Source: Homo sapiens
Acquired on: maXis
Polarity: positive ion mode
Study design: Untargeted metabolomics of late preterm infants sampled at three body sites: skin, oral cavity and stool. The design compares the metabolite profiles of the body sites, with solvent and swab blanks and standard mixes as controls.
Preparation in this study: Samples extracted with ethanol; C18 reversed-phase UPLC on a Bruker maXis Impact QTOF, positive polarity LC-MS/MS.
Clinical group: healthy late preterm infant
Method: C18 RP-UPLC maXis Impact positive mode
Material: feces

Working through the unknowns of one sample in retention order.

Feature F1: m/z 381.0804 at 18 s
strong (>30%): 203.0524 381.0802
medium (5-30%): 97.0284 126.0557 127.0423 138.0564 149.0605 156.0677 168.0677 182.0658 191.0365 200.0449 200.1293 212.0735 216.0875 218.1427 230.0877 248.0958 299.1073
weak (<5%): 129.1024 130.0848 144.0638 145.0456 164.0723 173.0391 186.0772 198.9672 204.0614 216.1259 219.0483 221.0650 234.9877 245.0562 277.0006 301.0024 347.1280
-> Tentative formulas, best first: C14H19N2NaO7P+ 0.14. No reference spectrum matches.

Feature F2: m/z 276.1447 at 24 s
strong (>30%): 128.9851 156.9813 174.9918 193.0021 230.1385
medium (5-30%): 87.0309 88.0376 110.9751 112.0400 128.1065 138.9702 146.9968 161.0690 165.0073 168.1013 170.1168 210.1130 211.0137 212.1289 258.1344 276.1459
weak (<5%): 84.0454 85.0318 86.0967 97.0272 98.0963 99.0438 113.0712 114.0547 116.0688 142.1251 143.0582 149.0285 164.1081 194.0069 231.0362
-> The ion is C12H22NO6+. This scan alone may not settle the call. Some main peaks are unassigned, so the spectrum may be mixed.

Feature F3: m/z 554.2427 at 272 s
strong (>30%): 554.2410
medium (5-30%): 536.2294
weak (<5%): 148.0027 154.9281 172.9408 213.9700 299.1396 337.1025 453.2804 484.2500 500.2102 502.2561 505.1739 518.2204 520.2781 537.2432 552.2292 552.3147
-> Precursor loses 2 H2O to 518.2204, 3 H2O to 500.2102. Tentative formulas, best first: C22H47NNaO7P2S+ 0.11. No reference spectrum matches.

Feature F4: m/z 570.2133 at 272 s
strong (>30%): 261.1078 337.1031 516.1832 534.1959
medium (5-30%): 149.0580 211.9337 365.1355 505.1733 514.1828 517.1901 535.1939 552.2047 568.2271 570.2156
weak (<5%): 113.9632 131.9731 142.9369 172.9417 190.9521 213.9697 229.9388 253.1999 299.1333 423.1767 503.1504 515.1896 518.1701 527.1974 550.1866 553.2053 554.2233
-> Precursor loses 2 H2O to 534.1959, 3 H2O to 516.1832. No confident formula. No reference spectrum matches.

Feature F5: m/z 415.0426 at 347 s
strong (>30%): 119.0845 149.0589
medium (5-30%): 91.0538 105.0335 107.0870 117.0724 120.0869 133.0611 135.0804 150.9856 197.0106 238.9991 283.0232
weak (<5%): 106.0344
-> Low-mass fragments fit 107.0870 C8H11+. Tentative formulas, best first: C18H16NaO8S+ 0.27. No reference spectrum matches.

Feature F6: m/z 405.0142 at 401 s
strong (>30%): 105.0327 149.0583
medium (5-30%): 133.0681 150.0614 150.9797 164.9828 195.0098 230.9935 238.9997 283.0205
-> Tentative formulas, best first: C12H13N4O8S2+ 0.30. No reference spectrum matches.

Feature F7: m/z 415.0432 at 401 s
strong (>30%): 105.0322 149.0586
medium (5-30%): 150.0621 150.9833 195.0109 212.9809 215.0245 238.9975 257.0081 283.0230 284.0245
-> No confident formula. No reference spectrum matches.

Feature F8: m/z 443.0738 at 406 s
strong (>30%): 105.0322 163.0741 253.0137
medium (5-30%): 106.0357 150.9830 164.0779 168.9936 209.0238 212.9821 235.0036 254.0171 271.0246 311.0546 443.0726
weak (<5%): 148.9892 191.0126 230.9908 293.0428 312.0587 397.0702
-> Tentative formulas, best first: C17H19N2O10S+ 0.39. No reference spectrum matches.

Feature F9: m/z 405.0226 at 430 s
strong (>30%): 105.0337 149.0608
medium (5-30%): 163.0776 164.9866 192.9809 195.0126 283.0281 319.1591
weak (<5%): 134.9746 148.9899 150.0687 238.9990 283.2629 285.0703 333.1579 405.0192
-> Tentative formulas, best first: C16H14NaO9S+ 0.25. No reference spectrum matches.

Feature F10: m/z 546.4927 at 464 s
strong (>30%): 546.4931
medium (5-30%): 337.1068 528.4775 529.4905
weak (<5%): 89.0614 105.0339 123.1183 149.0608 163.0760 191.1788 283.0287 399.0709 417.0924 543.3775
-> Low-mass fragments fit 123.1183 C9H15+, 89.0614 C4H9O2+. No confident formula. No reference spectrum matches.

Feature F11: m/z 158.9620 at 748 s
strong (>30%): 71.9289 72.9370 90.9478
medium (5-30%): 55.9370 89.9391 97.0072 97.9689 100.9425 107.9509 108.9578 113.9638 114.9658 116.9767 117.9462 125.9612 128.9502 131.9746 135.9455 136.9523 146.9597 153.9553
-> Likely inorganic or metal-containing ion. Confidence 0.80.
